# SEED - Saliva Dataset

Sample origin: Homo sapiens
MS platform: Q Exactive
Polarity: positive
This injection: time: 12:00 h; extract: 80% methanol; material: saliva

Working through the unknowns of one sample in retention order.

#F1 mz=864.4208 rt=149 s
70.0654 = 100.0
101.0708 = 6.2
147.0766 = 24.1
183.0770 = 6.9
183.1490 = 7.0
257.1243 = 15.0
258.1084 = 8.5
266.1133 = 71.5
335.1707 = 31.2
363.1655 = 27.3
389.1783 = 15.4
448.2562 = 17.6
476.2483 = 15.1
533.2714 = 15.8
Best ion formula, uncertain: C37H58N11O13+.
Fragment ions: m/z 266.1133 C12H16N3O4+ | m/z 258.1084 C10H16N3O5+ | m/z 257.1243 C10H17N4O4+ | m/z 183.1490 C10H19N2O+ | m/z 183.0770 C8H11N2O3+ | m/z 147.0766 C5H11N2O3+ | m/z 101.0708 C4H9N2O+ | m/z 70.0654 C4H8N+

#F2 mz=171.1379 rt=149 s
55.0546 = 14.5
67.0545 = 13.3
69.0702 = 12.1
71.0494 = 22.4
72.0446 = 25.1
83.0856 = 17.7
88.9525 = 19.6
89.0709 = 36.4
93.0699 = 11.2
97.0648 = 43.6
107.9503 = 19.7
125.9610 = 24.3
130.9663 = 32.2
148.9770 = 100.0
Composition C10H19O2+; not identified further. Some main peaks are unassigned, so the spectrum may be mixed.

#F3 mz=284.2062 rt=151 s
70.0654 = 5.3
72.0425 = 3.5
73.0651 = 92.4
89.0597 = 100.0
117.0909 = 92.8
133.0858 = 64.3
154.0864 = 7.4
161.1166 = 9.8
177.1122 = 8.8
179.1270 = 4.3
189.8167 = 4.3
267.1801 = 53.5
[M+NH4]+ of C12H26O6; best candidate, uncertain: 3,6,9,12,15-Pentaoxaheptadecan-1-ol, CCOCCOCCOCCOCCOCCO. Class: Organooxygen compounds.
Ranked candidates for C12H26O6 [M+NH4]+: 3,6,9,12,15-Pentaoxaheptadecan-1-ol, CCOCCOCCOCCOCCOCCO, p=0.62 | none of these, p=0.38
Fragment ions: m/z 267.1801 C12H27O6+ (loss of NH3) | m/z 179.1270 C8H19O4+ | m/z 154.0864 C8H12NO2+ | m/z 133.0858 C6H13O3+ | m/z 117.0909 C6H13O2+ | m/z 89.0597 C4H9O2+ | m/z 73.0651 C4H9O+

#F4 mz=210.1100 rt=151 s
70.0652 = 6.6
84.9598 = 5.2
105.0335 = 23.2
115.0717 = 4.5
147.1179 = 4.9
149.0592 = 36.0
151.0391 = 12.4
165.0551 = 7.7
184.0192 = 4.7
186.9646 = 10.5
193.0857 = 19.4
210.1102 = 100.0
Best ion formula, uncertain: C9H17NNaO3+. Another ion of the same compound would help confirm this.

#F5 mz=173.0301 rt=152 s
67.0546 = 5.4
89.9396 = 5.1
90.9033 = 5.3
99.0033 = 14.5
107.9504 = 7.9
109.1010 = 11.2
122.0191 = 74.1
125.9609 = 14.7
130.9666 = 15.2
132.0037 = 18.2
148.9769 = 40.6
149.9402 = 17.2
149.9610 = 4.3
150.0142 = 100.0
Likely inorganic or metal-containing ion. A better scan would help confirm this.

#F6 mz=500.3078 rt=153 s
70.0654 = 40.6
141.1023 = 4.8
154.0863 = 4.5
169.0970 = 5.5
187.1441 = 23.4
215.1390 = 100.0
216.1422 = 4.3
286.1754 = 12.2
Likely formula C23H41N5O7 ([M+H]+, ion C23H42N5O7+).
Fragment ions: m/z 286.1754 C13H24N3O4+ | m/z 215.1390 C10H19N2O3+ | m/z 187.1441 C9H19N2O2+ | m/z 169.0970 C8H13N2O2+ | m/z 154.0863 C8H12NO2+ | m/z 141.1023 C7H13N2O+ | m/z 70.0654 C4H8N+

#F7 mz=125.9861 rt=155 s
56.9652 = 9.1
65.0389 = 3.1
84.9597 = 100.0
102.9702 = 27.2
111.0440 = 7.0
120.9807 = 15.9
Likely calcium adduct ion: CaC3H4NO2+.

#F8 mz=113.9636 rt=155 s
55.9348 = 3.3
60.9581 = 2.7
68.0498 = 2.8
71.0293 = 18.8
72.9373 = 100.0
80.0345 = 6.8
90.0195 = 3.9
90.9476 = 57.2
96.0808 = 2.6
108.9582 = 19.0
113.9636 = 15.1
Likely iron adduct ion: FeC2H4NO+.
